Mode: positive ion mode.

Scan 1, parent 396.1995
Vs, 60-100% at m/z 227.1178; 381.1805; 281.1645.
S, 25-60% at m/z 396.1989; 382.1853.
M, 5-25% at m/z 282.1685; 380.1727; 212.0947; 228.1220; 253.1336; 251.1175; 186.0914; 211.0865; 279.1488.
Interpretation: The ion is C23H27N2O4+. The selected precursor is its M+1 isotope peak. RT = 1240 s

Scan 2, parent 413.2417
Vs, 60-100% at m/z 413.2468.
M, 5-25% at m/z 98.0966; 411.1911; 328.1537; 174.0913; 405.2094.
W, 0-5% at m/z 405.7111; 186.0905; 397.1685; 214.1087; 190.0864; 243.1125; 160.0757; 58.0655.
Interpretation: Low-mass fragments fit 98.0966 C6H12N+, 58.0655 C3H8N+. RT = 1240 s

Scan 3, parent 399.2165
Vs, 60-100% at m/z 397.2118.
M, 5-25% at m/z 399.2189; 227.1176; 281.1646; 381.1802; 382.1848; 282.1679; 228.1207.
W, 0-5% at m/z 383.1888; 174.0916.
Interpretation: Tentative composition C23H29N2O4+. The selected precursor is its M+2 isotope peak. RT = 1241 s

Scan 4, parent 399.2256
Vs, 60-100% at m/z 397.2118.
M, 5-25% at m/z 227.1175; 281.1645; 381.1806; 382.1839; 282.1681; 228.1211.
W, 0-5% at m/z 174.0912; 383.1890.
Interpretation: Not annotated. RT = 1241 s

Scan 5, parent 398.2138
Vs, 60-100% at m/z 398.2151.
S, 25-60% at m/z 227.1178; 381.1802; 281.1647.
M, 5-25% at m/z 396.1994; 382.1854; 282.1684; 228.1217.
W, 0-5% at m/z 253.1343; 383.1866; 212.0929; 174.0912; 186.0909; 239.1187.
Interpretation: Tentative composition C23H29N2O4+. The selected precursor is its M+1 isotope peak. RT = 1241 s

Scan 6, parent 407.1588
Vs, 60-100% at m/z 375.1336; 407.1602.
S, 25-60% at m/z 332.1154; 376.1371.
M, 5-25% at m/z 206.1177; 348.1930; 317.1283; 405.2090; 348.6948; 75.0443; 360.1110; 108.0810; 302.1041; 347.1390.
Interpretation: Losses from the precursor: CH4O to 375.1336, C2H4O2 to 347.1390. Low-mass fragments fit 108.0810 C7H10N+, 75.0443 C3H7O2+. Ranked ion formulas (unconfirmed): C23H23N2O5+ (score 0.42, explains 71%); C15H27N4O7S+ (score 0.08, explains 71%). RT = 1242 s

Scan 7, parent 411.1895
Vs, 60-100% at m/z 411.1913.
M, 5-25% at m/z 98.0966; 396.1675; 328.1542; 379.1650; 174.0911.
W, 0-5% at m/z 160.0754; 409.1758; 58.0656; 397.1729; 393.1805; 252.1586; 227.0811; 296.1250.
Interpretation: Tentative composition C23H27N2O5+. Another ion of the same compound would help confirm this. RT = 1244 s.
Peak formulas, by exact mass: m/z 411.1913 C23H27N2O5+ (precursor); m/z 396.1675 C22H24N2O5+•; m/z 393.1805 C23H25N2O4+ (loss of H2O); m/z 379.1650 C22H23N2O4+ (loss of CH4O); m/z 328.1542 C19H22NO4+ (loss of C4H5NO); m/z 252.1586 C14H22NO3+ (loss of C9H5NO2); m/z 227.0811 C13H11N2O2+ (loss of C10H16O3); m/z 174.0911 C11H12NO+; m/z 160.0754 C10H10NO+; m/z 98.0966 C6H12N+; m/z 58.0656 C3H8N+

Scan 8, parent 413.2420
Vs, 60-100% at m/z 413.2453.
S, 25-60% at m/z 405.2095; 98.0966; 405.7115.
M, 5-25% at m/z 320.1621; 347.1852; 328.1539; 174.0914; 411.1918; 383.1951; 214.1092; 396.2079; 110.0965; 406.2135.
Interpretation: Low-mass fragments fit 110.0965 C7H12N+, 98.0966 C6H12N+. RT = 1244 s

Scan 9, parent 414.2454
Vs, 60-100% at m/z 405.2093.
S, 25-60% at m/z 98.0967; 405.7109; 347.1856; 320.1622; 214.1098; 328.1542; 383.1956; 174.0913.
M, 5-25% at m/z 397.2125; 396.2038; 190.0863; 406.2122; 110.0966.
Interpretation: Low-mass fragments fit 110.0966 C7H12N+, 98.0967 C6H12N+. RT = 1244 s

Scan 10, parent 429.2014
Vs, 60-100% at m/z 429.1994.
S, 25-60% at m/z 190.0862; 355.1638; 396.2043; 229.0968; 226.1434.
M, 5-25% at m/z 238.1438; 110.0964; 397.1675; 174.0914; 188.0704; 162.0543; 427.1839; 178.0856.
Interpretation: Tentative composition C23H29N2O6+. RT = 1244 s.
Peak formulas, by exact mass: m/z 429.1994 C23H29N2O6+ (precursor); m/z 355.1638 C20H23N2O4+ (loss of C3H6O2); m/z 238.1438 C13H20NO3+ (loss of C10H9NO3); m/z 229.0968 C13H13N2O2+; m/z 226.1434 C12H20NO3+; m/z 190.0862 C11H12NO2+; m/z 188.0704 C11H10NO2+; m/z 178.0856 C10H12NO2+; m/z 174.0914 C11H12NO+; m/z 162.0543 C9H8NO2+; m/z 110.0964 C7H12N+

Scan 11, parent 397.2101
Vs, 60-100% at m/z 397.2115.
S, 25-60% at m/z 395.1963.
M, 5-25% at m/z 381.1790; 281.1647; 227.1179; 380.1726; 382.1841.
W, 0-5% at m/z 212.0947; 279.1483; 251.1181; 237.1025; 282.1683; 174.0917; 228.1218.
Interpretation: Likely formula C23H28N2O4 ([M+H]+, ion C23H29N2O4+). RT = 1245 s

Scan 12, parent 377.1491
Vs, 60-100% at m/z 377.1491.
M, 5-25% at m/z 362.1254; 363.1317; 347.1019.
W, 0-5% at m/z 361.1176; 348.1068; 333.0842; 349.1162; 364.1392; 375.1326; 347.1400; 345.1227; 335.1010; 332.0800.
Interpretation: Ranked ion formulas (unconfirmed): C20H20F3N2O2+ (score 0.17, explains 88%). RT = 1245 s

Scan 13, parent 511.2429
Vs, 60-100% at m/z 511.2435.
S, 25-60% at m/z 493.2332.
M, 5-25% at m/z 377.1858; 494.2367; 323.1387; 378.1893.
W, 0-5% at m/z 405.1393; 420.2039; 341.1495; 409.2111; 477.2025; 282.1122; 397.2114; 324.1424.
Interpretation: Losses from the precursor: H2O to 493.2332. Ranked ion formulas (unconfirmed): C26H36N2NaO7+ (score 0.23, explains 93%). RT = 1245 s

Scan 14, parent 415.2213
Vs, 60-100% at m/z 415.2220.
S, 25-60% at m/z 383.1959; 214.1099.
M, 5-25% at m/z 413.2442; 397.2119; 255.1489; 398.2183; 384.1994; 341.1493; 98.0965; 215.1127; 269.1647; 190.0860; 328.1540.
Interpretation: Tentatively 7-Hydroxymitragynine, CCC1CN2CCC3(O)C(=Nc4cccc(OC)c43)C2CC1C(=COC)C(=O)OC or a related isomer (C23H30N2O5, [M+H]+). Class: Corynanthean-type alkaloids. RT = 1246 s.
Peak formulas, by exact mass: m/z 415.2220 C23H31N2O5+ (precursor); m/z 398.2183 C23H30N2O4+•; m/z 397.2119 C23H29N2O4+ (loss of H2O); m/z 383.1959 C22H27N2O4+ (loss of CH4O); m/z 341.1493 C19H21N2O4+ (loss of C4H10O); m/z 328.1540 C19H22NO4+ (loss of C4H9NO); m/z 269.1647 C17H21N2O+ (loss of C6H10O4); m/z 255.1489 C16H19N2O+ (loss of C7H12O4); m/z 214.1099 C13H14N2O+•; m/z 190.0860 C11H12NO2+; m/z 98.0965 C6H12N+

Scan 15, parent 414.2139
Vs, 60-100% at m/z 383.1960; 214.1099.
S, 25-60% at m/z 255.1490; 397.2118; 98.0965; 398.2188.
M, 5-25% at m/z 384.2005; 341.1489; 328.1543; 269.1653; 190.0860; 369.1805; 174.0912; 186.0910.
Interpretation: Low-mass fragments fit 98.0965 C6H12N+. RT = 1246 s

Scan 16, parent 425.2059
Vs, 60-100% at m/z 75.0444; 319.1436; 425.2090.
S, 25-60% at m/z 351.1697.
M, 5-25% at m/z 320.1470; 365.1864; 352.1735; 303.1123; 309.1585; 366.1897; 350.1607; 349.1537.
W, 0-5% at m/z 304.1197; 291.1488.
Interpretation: Losses from the precursor: C2H4O2 to 365.1864. Low-mass fragments fit 75.0444 C3H7O2+. RT = 1246 s

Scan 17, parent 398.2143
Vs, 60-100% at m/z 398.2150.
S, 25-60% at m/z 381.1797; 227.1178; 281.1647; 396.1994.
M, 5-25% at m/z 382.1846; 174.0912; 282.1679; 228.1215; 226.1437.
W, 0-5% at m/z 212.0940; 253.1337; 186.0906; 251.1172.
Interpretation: Likely formula C23H28N2O4 ([M+H]+, ion C23H29N2O4+). The selected precursor is its M+1 isotope peak. RT = 1247 s

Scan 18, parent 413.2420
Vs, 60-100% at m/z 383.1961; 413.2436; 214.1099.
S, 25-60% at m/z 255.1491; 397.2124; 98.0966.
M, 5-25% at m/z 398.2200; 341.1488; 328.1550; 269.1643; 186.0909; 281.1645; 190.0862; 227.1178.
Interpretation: Low-mass fragments fit 98.0966 C6H12N+. Ranked ion formulas (unconfirmed): C24H33N2O4+ (score 0.17, explains 100%). RT = 1248 s

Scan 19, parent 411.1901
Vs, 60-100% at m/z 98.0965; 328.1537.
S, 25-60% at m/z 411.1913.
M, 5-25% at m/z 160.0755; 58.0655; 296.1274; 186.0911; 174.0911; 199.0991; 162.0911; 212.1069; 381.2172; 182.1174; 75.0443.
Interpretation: Tentative composition C23H27N2O5+. Another ion of the same compound would help confirm this. RT = 1248 s.
Peak formulas, by exact mass: m/z 411.1913 C23H27N2O5+ (precursor); m/z 328.1537 C19H22NO4+ (loss of C4H5NO); m/z 296.1274 C18H18NO3+ (loss of C5H9NO2); m/z 212.1069 C14H14NO+ (loss of C9H13NO4); m/z 199.0991 C13H13NO+•; m/z 186.0911 C12H12NO+; m/z 182.1174 C10H16NO2+; m/z 174.0911 C11H12NO+; m/z 162.0911 C10H12NO+; m/z 160.0755 C10H10NO+; m/z 98.0965 C6H12N+; m/z 75.0443 C3H7O2+; m/z 58.0655 C3H8N+

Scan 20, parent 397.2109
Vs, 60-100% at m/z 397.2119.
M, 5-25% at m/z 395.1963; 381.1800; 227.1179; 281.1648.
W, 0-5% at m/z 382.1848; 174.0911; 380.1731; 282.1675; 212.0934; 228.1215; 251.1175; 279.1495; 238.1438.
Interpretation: Likely formula C23H28N2O4 ([M+H]+, ion C23H29N2O4+). RT = 1249 s.
Peak formulas, by exact mass: m/z 397.2119 C23H29N2O4+ (precursor); m/z 381.1800 C22H25N2O4+ (loss of CH4); m/z 281.1648 C18H21N2O+ (loss of C5H8O3); m/z 279.1495 C18H19N2O+ (loss of C5H10O3); m/z 251.1175 C16H15N2O+ (loss of C7H14O3); m/z 238.1438 C13H20NO3+ (loss of C10H9NO); m/z 227.1179 C14H15N2O+ (loss of C9H14O3); m/z 174.0911 C11H12NO+

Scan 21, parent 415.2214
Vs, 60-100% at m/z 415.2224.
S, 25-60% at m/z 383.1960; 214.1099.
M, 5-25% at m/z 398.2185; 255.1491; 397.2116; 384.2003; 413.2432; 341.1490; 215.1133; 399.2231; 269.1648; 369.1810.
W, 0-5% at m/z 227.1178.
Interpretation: Tentatively 7-Hydroxymitragynine, CCC1CN2CCC3(O)C(=Nc4cccc(OC)c43)C2CC1C(=COC)C(=O)OC or a related isomer (C23H30N2O5, [M+H]+). Class: Corynanthean-type alkaloids. RT = 1250 s.
Peak formulas, by exact mass: m/z 415.2224 C23H31N2O5+ (precursor); m/z 398.2185 C23H30N2O4+•; m/z 397.2116 C23H29N2O4+ (loss of H2O); m/z 383.1960 C22H27N2O4+ (loss of CH4O); m/z 369.1810 C21H25N2O4+ (loss of C2H6O); m/z 341.1490 C19H21N2O4+ (loss of C4H10O); m/z 269.1648 C17H21N2O+ (loss of C6H10O4); m/z 255.1491 C16H19N2O+ (loss of C7H12O4); m/z 227.1178 C14H15N2O+ (loss of C9H16O4); m/z 214.1099 C13H14N2O+•

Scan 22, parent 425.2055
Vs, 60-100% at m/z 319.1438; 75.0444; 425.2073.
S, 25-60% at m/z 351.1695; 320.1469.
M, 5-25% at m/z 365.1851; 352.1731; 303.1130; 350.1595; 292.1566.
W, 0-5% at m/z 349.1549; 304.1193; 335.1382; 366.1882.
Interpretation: Losses from the precursor: C2H4O2 to 365.1851. Low-mass fragments fit 75.0444 C3H7O2+. RT = 1250 s

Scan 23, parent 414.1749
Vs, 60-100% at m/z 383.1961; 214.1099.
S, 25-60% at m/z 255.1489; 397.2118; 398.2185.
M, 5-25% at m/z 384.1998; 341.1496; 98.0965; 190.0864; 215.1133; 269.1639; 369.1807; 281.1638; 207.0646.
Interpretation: Probably not a sample metabolite as such: calcium adduct ion, CaC17H32N3O4S+. RT = 1250 s

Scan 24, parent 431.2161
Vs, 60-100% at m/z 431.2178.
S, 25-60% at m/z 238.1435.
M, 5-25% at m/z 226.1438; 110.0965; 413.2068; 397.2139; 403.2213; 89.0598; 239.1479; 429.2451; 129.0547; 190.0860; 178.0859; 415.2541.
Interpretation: Tentatively CCC1CN2CCC3(OO)C(=Nc4cccc(OC)c43)C2CC1C(=COC)C(=O)OC or a related isomer (C23H30N2O6, [M+H]+). RT = 1250 s.
Peak formulas, by exact mass: m/z 431.2178 C23H31N2O6+ (precursor); m/z 413.2068 C23H29N2O5+ (loss of H2O); m/z 403.2213 C22H31N2O5+ (loss of CO); m/z 238.1435 C13H20NO3+ (loss of C10H11NO3); m/z 226.1438 C12H20NO3+; m/z 190.0860 C11H12NO2+; m/z 178.0859 C10H12NO2+; m/z 129.0547 C6H9O3+; m/z 110.0965 C7H12N+

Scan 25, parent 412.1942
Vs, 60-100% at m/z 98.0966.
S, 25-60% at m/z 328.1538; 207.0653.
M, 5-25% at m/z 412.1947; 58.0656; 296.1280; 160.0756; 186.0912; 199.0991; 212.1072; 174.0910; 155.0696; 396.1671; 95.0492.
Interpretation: Low-mass fragments fit 98.0966 C6H12N+, 58.0656 C3H8N+. Ranked ion formulas (unconfirmed): C20H30NO8+ (score 0.23, explains 97%). RT = 1251 s

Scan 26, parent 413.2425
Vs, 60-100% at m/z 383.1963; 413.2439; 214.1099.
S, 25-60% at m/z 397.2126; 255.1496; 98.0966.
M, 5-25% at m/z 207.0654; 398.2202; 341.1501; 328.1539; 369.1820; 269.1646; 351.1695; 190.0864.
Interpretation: Low-mass fragments fit 98.0966 C6H12N+. Ranked ion formulas (unconfirmed): C24H33N2O4+ (score 0.30, explains 100%). RT = 1251 s

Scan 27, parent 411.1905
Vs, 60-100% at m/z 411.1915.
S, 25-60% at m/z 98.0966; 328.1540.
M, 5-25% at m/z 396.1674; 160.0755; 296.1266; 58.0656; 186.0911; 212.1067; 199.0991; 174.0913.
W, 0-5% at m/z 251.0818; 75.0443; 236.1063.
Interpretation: Low-mass fragments fit 98.0966 C6H12N+, 75.0443 C3H7O2+, 58.0656 C3H8N+. Ranked ion formulas (unconfirmed): C23H27N2O5+ (score 0.47, explains 93%). RT = 1252 s

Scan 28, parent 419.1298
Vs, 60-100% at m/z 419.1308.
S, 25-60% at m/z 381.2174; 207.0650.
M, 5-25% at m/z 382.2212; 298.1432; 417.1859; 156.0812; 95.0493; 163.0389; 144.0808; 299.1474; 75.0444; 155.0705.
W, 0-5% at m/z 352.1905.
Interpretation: Low-mass fragments fit 156.0812 C11H10N+, 155.0705 C8H11O3+, 144.0808 C10H10N+, 75.0444 C3H7O2+. RT = 1252 s

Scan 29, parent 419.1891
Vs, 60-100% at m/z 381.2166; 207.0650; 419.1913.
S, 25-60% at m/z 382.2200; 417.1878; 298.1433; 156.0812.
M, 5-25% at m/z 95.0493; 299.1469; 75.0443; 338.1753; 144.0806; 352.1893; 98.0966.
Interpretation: Low-mass fragments fit 156.0812 C11H10N+, 144.0806 C10H10N+, 98.0966 C6H12N+, 75.0443 C3H7O2+. RT = 1252 s

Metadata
Species: Mitragyna speciosa
Mass spectrometer: Q Exactive Plus
Material: leaf
Method: positive mode, Q Exactive Plus
Strain: red vein
Data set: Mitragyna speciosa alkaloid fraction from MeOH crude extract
